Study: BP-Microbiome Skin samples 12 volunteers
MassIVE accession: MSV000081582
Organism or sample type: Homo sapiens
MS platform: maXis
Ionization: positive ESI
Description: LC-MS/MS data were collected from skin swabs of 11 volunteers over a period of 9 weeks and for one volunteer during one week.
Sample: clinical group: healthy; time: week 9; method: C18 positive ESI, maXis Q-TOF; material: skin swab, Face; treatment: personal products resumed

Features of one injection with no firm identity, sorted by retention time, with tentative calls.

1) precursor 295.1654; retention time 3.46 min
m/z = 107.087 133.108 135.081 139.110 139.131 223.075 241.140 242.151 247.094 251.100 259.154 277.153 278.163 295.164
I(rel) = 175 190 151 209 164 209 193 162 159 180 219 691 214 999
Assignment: Mass differences fit H2O to 277.153. By mass alone: 107.087 C8H11+. No formula scored well. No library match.

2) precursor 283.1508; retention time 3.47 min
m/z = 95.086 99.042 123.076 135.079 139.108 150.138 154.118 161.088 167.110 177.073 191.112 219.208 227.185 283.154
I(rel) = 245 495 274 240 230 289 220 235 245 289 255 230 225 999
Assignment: By mass alone: 95.086 C7H11+. No formula scored well. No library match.

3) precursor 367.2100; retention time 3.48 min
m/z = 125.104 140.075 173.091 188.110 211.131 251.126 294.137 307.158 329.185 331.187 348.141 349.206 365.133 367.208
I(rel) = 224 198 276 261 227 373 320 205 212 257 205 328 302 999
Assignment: Best ion formula, uncertain: C16H27N6O4+. A better scan would help confirm this.

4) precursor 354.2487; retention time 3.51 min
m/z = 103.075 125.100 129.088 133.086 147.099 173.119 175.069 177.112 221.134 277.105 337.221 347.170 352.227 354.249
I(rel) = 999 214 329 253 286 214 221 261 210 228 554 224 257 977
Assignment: Best ion formula, uncertain: C16H36NO7+. The call may need more than this one scan.

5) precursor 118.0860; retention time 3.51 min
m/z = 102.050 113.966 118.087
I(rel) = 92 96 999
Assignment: Ion formula C5H12NO2+; adduct and structure open. A better scan would help confirm this.

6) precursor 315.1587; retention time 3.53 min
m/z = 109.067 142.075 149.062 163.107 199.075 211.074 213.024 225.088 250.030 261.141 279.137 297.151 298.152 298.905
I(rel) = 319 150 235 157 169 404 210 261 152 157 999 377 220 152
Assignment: Ion formula C19H23O4+; adduct and structure open. Much of the strong signal is not assigned to this ion.

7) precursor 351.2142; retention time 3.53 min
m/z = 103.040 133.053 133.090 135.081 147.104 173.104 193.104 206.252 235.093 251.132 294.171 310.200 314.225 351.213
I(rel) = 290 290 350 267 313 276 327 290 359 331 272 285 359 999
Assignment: Best ion formula, uncertain: C20H31O5+. A better scan would help confirm this. Much of the strong signal is not assigned to this ion.

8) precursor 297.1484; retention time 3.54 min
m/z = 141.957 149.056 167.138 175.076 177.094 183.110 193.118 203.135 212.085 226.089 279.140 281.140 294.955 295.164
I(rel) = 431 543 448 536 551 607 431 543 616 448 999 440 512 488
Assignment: Best ion formula, uncertain: C19H21O3+. Much of the strong signal is not assigned to this ion.

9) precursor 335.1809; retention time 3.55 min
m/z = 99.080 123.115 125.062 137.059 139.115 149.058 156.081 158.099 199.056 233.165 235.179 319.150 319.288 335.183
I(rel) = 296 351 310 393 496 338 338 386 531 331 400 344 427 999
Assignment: Best ion formula, uncertain: C17H28NaO5+. Another ion of the same compound would help confirm this. Much of the strong signal is not assigned to this ion.

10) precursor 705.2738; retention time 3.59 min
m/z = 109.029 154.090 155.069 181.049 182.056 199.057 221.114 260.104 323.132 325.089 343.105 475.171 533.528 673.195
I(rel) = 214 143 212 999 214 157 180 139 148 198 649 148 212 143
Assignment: Likely formula C35H44O15 ([M+H]+, ion C35H45O15+). Likely class: Lignan glycosides. A better scan would help confirm this.
Annotated peaks: 109.029 C6H5O2+; 155.069 C8H11O3+; 181.049 C9H9O4+; 323.132 C13H23O9+; 325.089 C15H17O8+; 343.105 C15H19O9+
Possible structures for C35H44O15 [M+H]+ (probability): COc1cc(CC(CO)C(CO)Cc2ccc(OC3OC(COC(=O)c4cc(OC)c(O)c(OC)c4)C(O)C(O)C3O)c(OC)c2)ccc1O (in silico): 0.14; other: 0.86

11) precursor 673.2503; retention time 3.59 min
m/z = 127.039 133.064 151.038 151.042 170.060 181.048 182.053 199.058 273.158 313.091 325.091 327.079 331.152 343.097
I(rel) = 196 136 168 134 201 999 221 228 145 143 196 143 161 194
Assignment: Best ion formula, uncertain: C32H42NaO14+. A better scan would help confirm this.
Annotated peaks: 127.039 C6H7O3+; 133.064 C9H9O+; 151.038 C8H7O3+

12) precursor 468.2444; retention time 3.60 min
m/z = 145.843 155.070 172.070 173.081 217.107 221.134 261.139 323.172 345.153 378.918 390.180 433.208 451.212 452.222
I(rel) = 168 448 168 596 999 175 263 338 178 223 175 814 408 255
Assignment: Likely formula C20H34O11 ([M+NH4]+, ion C20H38NO11+). Likely class: Carboxylic acids and derivatives. A better scan would help confirm this.
Annotated peaks: 155.070 C8H11O3+; 173.081 C8H13O4+; 217.107 C10H17O5+; 221.134 C17H17+; 323.172 C14H27O8+; 433.208 C20H33O10+ loss of H2O + NH3
Possible structures for C20H34O11 [M+NH4]+ (probability): O=C(O)CCCCC(=O)OCCOCCOCCOCCOC(=O)CCCCC(=O)O: 0.06; O=C(CCCCC(=O)OCCOCCOC(=O)CCCCC(=O)OCCO)OCCO (in silico): 0.05; other: 0.89

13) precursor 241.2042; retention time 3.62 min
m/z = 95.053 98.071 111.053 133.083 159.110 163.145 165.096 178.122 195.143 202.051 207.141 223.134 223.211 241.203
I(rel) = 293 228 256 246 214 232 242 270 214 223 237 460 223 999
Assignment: No formula scored well. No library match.

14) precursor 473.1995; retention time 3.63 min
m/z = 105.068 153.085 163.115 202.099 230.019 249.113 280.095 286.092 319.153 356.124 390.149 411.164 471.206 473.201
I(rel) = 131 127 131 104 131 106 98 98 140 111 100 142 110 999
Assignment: Likely formula C20H34O11 ([M+Na]+, ion C20H34NaO11+). Another ion of the same compound would help confirm this.
Annotated peaks: 249.113 C14H17O4+; 473.201 precursor

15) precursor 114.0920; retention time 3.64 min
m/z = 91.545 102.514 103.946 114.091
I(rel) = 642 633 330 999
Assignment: Best ion formula, uncertain: C6H12NO+. A better scan would help confirm this. Much of the strong signal is not assigned to this ion.

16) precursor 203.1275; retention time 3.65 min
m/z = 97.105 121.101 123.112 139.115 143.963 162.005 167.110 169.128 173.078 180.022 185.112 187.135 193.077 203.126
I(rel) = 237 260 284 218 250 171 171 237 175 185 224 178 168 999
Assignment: Best ion formula, uncertain: C10H19O4+. Much of the strong signal is not assigned to this ion.

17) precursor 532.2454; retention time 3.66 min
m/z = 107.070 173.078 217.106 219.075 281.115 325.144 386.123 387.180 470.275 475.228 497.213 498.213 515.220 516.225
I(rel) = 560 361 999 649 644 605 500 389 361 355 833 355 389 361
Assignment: Mass differences fit NH3 to 515.220. By mass alone: 107.070 C4H11O3+. Tentative formulas, best first: C27H38N3O6S+ 0.11. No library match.

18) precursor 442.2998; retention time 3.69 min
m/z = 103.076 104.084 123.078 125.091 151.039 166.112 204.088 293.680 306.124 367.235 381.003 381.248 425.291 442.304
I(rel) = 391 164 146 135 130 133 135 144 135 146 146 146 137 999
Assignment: No formula scored well. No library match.

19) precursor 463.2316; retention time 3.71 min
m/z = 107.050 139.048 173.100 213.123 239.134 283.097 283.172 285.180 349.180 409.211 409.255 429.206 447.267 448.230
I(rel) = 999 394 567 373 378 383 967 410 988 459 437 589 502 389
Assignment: Best ion formula, uncertain: C25H35O8+. A better scan would help confirm this. Much of the strong signal is not assigned to this ion.

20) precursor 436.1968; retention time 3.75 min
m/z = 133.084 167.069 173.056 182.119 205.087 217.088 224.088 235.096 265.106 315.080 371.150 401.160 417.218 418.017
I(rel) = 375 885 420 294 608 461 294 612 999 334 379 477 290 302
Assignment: Best ion formula, uncertain: C22H30NO8+.
Annotated peaks: 167.069 C9H11O3+; 182.119 C10H16NO2+; 205.087 C12H13O3+; 217.088 C13H13O3+; 235.096 C13H15O4+; 265.106 C14H17O5+; 371.150 C21H23O6+ loss of CH7NO2; 401.160 C22H25O7+ loss of H2O + NH3

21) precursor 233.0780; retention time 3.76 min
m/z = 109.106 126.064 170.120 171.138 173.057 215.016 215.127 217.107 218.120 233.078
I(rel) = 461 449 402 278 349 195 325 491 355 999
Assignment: Best ion formula, uncertain: C11H14NaO4+. A better scan would help confirm this. Much of the strong signal is not assigned to this ion.

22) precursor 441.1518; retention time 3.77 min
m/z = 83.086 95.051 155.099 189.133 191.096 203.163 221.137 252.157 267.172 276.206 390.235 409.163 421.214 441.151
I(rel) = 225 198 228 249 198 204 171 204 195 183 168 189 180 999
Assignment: Best ion formula, uncertain: C22H26NaO8+. Another ion of the same compound would help confirm this.

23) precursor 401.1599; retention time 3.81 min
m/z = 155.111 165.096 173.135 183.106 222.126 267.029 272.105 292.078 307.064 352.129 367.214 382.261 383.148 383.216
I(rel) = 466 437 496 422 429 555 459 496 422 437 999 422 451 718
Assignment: Best ion formula, uncertain: C22H25O7+. A better scan would help confirm this. Much of the strong signal is not assigned to this ion.

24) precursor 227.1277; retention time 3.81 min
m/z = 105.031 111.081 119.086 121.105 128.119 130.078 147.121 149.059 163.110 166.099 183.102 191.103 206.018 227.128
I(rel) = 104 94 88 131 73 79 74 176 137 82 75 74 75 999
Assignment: Best ion formula, uncertain: C12H19O4+.

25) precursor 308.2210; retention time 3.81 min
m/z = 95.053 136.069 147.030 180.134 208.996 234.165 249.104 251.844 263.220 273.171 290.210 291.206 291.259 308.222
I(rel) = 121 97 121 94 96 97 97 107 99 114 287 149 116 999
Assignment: Best ion formula, uncertain: C18H30NO3+. A better scan would help confirm this.

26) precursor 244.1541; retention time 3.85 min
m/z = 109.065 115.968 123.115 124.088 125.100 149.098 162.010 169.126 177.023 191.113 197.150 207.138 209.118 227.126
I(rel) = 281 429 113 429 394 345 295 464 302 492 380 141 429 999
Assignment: Best ion formula, uncertain: C12H22NO4+.

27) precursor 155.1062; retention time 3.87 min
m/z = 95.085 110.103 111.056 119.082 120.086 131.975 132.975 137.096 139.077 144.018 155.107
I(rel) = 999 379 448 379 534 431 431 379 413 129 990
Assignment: Likely formula C9H14O2 ([M+H]+, ion C9H15O2+).

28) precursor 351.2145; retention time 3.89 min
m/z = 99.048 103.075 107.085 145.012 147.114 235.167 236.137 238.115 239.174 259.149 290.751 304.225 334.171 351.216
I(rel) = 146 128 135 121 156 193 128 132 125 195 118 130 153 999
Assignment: Best ion formula, uncertain: C20H31O5+. A better scan would help confirm this.

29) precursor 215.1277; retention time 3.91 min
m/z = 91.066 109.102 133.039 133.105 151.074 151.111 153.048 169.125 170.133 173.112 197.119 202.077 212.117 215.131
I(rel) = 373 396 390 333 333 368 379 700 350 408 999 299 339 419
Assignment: Best ion formula, uncertain: C11H19O4+. Much of the strong signal is not assigned to this ion.
